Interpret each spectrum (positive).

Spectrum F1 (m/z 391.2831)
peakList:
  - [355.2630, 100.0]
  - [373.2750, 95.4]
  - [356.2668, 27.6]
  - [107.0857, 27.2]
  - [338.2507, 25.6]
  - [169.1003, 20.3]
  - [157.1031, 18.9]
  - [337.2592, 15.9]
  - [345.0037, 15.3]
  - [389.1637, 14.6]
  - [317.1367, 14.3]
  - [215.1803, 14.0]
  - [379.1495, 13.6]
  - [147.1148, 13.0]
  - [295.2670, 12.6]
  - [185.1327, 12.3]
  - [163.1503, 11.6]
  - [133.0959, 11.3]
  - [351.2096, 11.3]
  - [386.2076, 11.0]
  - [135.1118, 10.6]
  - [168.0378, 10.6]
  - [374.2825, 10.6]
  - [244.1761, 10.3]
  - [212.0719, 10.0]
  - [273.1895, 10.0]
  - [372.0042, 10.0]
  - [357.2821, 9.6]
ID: The ion is C24H39O4+. RT 4.9 min.

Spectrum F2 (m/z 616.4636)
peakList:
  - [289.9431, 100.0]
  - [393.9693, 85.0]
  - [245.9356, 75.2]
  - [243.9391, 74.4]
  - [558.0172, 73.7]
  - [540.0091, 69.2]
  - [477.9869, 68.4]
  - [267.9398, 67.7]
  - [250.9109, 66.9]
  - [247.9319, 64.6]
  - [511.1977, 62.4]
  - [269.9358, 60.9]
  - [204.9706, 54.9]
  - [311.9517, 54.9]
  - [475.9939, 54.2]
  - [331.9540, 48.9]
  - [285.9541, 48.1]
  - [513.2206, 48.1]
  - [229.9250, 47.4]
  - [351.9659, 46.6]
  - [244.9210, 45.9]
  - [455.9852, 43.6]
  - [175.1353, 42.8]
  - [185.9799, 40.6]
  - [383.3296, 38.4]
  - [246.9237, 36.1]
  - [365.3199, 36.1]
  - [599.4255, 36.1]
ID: The ion is C30H66NO11+. This scan alone may not settle the call. Much of the strong signal is not assigned to this ion. RT 4.9 min.

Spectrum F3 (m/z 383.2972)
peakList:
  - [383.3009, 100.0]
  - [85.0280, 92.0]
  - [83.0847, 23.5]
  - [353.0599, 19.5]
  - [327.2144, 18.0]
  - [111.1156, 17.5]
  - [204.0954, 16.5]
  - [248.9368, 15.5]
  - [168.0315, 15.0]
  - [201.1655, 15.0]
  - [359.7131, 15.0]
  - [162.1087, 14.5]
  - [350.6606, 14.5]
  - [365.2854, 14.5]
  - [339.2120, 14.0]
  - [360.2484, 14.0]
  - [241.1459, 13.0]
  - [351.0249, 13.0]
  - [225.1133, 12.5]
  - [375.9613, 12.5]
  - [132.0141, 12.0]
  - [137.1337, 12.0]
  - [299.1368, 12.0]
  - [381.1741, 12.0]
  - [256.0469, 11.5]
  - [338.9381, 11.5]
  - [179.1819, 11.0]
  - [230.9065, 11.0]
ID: Best ion formula, uncertain: C22H40NO4+. What was isolated is the M+1 isotope of that ion. RT 5.0 min.

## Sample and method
Sample origin: Homo sapiens
MS platform: impact
Sample: extract: ethanol-water (9:1); time: day 0; method: C18 reverse phase, ESI positive, Maxis Impact HD; material: feces; clinical group: healthy
Project: Malawi Legume Study
